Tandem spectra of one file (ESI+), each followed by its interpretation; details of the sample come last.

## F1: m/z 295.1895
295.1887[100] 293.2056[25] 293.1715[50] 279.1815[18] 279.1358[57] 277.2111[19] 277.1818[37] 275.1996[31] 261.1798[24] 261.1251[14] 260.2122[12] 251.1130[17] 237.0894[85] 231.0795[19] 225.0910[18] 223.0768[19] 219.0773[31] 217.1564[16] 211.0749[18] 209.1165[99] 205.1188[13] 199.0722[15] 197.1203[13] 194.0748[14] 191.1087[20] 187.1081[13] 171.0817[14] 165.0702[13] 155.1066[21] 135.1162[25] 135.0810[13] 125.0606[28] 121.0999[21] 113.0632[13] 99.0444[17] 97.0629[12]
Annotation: Best ion formula, uncertain: C17H27O4+. Some main peaks are unassigned, so the spectrum may be mixed. Eluted at 239 s.

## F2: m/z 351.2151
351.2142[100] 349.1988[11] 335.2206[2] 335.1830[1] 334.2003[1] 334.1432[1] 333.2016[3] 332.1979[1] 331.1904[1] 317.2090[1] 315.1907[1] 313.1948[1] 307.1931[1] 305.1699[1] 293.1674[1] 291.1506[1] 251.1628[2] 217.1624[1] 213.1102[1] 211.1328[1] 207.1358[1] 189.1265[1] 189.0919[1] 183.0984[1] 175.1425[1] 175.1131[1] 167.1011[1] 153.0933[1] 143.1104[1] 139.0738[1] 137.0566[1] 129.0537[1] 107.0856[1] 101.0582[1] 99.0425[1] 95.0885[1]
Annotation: Ion formula C20H31O5+; adduct and structure open. A better scan would help confirm this. Eluted at 230 s.

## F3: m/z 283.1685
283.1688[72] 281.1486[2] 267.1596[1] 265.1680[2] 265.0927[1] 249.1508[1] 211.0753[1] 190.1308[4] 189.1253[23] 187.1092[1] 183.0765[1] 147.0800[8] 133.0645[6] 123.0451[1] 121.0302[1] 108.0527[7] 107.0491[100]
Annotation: Ion C19H23O2+, likely [M+H]+ of C19H22O2; structure open. A better scan would help confirm this. Eluted at 225 s.
Peak assignments: 283.1688 = C19H23O2+ precursor; 147.0800 = C10H11O+ (loss of C9H12O); 133.0645 = C9H9O+ (loss of C10H14O); 107.0491 = C7H7O+ (loss of C12H16O)

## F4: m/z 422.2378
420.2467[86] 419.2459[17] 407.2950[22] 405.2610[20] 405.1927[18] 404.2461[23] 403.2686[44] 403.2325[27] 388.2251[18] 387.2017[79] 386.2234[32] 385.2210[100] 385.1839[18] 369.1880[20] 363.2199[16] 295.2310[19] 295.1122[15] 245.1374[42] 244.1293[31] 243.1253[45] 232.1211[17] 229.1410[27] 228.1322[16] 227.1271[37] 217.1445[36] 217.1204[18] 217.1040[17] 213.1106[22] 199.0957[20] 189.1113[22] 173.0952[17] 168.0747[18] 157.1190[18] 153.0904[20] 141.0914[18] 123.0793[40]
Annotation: Losses from the precursor: H2O + NH3 to 387.2017. Low-mass fragments fit 141.0914 C8H13O2+. No formula scored well. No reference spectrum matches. Eluted at 244 s.

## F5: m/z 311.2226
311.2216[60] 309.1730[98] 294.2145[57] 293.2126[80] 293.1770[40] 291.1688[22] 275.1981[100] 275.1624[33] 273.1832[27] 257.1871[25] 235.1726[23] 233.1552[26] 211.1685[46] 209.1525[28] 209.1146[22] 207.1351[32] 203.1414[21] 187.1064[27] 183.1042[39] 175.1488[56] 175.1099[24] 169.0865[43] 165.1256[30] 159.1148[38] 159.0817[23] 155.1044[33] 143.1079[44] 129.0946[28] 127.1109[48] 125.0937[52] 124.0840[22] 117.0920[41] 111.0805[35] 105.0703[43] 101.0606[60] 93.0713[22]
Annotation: Ion C18H31O4+, likely [M+H]+ of C18H30O4; structure open. Eluted at 215 s.

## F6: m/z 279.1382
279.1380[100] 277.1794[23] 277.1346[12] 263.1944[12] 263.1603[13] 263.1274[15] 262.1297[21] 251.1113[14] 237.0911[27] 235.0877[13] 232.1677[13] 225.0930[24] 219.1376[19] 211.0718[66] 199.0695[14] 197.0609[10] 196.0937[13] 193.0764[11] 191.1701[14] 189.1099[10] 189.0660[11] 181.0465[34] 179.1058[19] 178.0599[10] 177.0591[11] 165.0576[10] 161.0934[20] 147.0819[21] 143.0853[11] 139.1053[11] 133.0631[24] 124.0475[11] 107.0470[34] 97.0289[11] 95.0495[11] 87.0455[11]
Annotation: Best ion formula, uncertain: C19H19O2+. A better scan would help confirm this. Eluted at 216 s.

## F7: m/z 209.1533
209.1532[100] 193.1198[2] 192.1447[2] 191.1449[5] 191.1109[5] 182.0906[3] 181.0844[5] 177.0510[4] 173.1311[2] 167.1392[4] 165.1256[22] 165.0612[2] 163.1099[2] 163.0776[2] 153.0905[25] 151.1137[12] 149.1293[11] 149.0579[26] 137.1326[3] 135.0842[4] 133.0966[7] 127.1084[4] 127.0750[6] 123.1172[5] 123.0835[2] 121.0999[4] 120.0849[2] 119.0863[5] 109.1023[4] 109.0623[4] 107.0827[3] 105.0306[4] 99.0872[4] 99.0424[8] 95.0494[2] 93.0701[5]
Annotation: Ion formula C13H21O2+; adduct and structure open. Eluted at 217 s.

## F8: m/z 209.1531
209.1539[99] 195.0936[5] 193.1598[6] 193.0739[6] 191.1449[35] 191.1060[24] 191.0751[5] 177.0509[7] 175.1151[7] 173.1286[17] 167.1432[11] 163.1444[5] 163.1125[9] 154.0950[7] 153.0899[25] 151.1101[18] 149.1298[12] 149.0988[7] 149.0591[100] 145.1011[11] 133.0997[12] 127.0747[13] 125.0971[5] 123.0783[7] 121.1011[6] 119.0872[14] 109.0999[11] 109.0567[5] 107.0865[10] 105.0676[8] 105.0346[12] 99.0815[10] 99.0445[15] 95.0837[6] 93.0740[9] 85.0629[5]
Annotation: Ion formula C13H21O2+; adduct and structure open. Eluted at 210 s.

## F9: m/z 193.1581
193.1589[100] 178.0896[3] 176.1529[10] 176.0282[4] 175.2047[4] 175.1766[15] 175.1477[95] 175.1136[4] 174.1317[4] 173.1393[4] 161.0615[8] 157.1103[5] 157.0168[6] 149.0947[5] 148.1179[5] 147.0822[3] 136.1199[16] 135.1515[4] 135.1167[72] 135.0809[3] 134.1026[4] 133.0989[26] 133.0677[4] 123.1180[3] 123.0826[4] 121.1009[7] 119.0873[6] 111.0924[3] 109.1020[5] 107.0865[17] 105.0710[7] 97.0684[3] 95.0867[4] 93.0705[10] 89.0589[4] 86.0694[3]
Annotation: Ion C13H21O+, likely [M+H]+ of C13H20O; structure open. Eluted at 241 s.
Chance of each structure for C13H20O [M+H]+: 1-(3-methyl-6-prop-1-en-2-ylcyclohex-2-en-1-yl)propan-2-one, C=C(C)C1CCC(C)=CC1CC(C)=O, p=9%; CC(=O)CCC1=C(C)C=CCC1(C)C, p=8%; something else, p=83%
Peak assignments: 193.1589 = C13H21O+ precursor; 175.1477 = C13H19+ (loss of H2O); 149.0947 = C10H13O+ (loss of C3H8); 135.1167 = C10H15+ (loss of C3H6O); 121.1009 = C9H13+ (loss of C4H8O); 109.1020 = C8H13+ (loss of C5H8O); 107.0865 = C8H11+ (loss of C5H10O); 105.0710 = C8H9+ (loss of C5H12O); 93.0705 = C7H9+ (loss of C6H12O)

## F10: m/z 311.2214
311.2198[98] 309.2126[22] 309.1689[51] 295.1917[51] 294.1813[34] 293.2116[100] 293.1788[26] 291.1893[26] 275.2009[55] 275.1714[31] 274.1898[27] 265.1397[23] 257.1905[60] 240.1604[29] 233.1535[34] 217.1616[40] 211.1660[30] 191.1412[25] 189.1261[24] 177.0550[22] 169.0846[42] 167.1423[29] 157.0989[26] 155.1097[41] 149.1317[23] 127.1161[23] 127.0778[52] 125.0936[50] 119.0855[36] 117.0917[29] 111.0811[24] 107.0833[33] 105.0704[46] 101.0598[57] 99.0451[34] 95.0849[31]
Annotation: Ion formula C18H31O4+; adduct and structure open. Eluted at 213 s.

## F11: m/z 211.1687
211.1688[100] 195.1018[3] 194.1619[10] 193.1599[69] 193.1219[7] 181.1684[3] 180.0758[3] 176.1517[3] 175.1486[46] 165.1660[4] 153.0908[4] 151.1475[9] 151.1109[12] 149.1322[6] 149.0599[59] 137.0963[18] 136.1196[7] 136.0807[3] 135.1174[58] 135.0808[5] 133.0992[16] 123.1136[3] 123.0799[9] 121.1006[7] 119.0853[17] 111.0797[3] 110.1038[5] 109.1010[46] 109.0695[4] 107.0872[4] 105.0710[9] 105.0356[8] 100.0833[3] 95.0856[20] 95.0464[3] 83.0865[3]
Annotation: Ion C13H23O2+, likely [M+H]+ of C13H22O2; structure open. Eluted at 223 s.
Peak assignments: 211.1688 = C13H23O2+ precursor; 193.1599 = C13H21O+ (loss of H2O); 175.1486 = C13H19+ (loss of 2 H2O); 153.0908 = C9H13O2+ (loss of C4H10); 151.1475 = C11H19+ (loss of C2H4O2); 151.1109 = C10H15O+ (loss of C3H8O); 149.1322 = C11H17+ (loss of C2H6O2); 137.0963 = C9H13O+ (loss of C4H10O); 135.1174 = C10H15+ (loss of C3H8O2); 123.0799 = C8H11O+ (loss of C5H12O); 121.1006 = C9H13+ (loss of C4H10O2); 109.1010 = C8H13+ (loss of C5H10O2); 105.0710 = C8H9+ (loss of C5H14O2); 95.0856 = C7H11+ (loss of C6H12O2)

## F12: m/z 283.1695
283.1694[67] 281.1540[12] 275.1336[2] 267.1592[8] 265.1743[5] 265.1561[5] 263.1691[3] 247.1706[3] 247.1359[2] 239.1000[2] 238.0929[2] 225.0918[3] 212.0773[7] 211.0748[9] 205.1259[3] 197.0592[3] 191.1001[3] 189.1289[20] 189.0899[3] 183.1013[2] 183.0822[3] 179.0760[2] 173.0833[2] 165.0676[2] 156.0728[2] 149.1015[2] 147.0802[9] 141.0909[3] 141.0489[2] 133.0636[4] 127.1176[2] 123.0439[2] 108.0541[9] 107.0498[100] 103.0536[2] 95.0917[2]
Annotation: Best ion formula, uncertain: C19H23O2+. Eluted at 228 s.
Chance of each structure for C19H22O2 [M+H]+: 4-[1-(4-hydroxyphenyl)cycloheptyl]phenol, Oc1ccc(C2(c3ccc(O)cc3)CCCCCC2)cc1, p=7%; 4-[2-butyl-1-(4-hydroxyphenyl)cyclopropyl]phenol, CCCCC1CC1(c1ccc(O)cc1)c1ccc(O)cc1, p=3%; something else, p=90%
Peak assignments: 283.1694 = C19H23O2+ precursor; 211.0748 = C14H11O2+ (loss of C5H12); 147.0802 = C10H11O+ (loss of C9H12O); 107.0498 = C7H7O+ (loss of C12H16O)

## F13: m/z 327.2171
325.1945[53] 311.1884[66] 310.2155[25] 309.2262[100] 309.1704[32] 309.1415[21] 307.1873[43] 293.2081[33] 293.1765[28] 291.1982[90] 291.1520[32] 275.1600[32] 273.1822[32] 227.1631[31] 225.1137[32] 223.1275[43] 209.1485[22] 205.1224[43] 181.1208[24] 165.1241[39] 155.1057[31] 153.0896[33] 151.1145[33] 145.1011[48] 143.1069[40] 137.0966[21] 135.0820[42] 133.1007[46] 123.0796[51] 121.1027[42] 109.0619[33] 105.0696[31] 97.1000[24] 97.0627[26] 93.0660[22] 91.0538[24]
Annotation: Ion formula C18H31O5+; adduct and structure open. A better scan would help confirm this. Eluted at 214 s.

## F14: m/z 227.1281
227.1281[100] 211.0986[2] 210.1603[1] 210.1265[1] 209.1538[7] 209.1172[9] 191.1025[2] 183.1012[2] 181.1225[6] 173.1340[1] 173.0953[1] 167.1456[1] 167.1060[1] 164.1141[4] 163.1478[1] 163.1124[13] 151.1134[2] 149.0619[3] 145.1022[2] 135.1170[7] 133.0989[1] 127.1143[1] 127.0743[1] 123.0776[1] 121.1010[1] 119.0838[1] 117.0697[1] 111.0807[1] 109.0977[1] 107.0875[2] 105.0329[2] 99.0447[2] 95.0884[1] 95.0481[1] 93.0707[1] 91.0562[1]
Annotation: Ion C12H19O4+, likely [M+H]+ of C12H18O4; structure open. Eluted at 228 s.
Peak assignments: 227.1281 = C12H19O4+ precursor; 209.1172 = C12H17O3+ (loss of H2O); 183.1012 = C10H15O3+ (loss of C2H4O); 181.1225 = C11H17O2+ (loss of CH2O2); 173.0953 = C12H13O+ (loss of 3 H2O); 167.1060 = C10H15O2+ (loss of C2H4O2); 163.1124 = C11H15O+ (loss of CH2O2 + H2O); 145.1022 = C11H13+ (loss of CH6O4); 135.1170 = C10H15+ (loss of C2H4O4); 127.0743 = C7H11O2+ (loss of C5H8O2); 121.1010 = C9H13+ (loss of C3H6O4); 117.0697 = C9H9+ (loss of C3H10O4); 111.0807 = C7H11O+ (loss of C5H8O3); 105.0329 = C7H5O+ (loss of C5H14O3); 99.0447 = C5H7O2+ (loss of C7H12O2); 95.0481 = C6H7O+ (loss of C6H12O3); 93.0707 = C7H9+ (loss of C5H10O4)

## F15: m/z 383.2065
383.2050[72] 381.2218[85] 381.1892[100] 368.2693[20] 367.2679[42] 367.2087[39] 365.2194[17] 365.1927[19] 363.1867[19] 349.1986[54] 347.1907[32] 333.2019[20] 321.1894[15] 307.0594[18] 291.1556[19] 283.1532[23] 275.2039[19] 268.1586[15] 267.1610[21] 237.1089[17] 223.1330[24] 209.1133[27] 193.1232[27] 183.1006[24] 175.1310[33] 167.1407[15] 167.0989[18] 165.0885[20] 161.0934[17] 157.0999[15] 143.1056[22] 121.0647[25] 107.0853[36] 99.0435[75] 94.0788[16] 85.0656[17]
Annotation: Low-mass fragments fit 107.0853 C8H11+, 85.0656 C5H9O+. No formula scored well. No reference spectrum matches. Eluted at 238 s.

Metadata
Study organism: Homo sapiens
Instrument: maXis
Preparation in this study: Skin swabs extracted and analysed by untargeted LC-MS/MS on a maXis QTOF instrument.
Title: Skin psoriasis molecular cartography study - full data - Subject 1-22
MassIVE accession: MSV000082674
